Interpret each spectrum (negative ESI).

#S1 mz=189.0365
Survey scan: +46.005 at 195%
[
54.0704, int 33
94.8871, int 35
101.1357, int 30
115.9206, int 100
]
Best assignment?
Reads as inorganic or metal-containing ion. This scan alone may not settle the call. tR 12.1 min. Energy setting: 40.

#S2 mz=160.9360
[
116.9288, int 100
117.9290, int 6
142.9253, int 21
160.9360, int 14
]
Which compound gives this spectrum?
Reads as inorganic or metal-containing ion. tR 12.1 min. Energy setting: 40.

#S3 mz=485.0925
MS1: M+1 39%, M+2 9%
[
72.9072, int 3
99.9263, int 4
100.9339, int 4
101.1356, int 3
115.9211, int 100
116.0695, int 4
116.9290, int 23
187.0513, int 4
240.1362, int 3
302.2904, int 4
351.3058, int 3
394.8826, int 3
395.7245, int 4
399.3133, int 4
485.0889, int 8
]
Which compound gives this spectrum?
Reads as inorganic or metal-containing ion. tR 12.1 min. Energy setting: 40.

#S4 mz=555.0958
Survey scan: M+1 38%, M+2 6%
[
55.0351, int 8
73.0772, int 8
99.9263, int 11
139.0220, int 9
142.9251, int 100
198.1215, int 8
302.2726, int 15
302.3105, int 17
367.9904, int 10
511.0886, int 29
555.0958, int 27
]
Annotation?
Reads as inorganic or metal-containing ion. tR 12.1 min. Energy setting: 40.

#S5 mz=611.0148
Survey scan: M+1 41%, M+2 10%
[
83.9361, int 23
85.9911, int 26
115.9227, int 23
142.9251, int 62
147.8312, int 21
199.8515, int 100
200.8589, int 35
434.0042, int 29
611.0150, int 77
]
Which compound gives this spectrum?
Reads as inorganic or metal-containing ion. tR 12.1 min. Energy setting: 40.

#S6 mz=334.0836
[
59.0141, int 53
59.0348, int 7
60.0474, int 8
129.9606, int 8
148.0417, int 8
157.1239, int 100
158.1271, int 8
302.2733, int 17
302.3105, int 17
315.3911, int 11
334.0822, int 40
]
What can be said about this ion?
Candidate ion formulas, none certain: C9H22NO8P2- (score 0.13, explains 40%). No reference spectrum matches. tR 12.1 min. Energy setting: 40.

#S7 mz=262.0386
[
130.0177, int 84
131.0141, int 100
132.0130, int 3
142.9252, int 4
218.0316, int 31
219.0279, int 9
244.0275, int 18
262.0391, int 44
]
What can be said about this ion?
Reads as metal adduct ion. tR 12.1 min. Energy setting: 40.

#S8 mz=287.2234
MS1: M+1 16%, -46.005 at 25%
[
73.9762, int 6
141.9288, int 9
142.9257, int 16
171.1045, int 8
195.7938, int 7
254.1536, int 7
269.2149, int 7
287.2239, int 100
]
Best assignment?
The ion is C16H31O4-. This scan alone may not settle the call. tR 12.1 min. Energy setting: 40.

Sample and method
Species: Mus musculus
MS platform: Thermo Q Exactive HF hybrid Orbitrap
Material: anterior cingulate cortex
Genotype: wild type
Strain: C57 (wild-type control for Shank3b)
Run details: treatment: WT; sample source: Anterior Cingulate Cortex; chromatography: Reversed phase; Thermo Hypersil GOLD aQ (100 x 2.1mm,1.9um)
Dataset: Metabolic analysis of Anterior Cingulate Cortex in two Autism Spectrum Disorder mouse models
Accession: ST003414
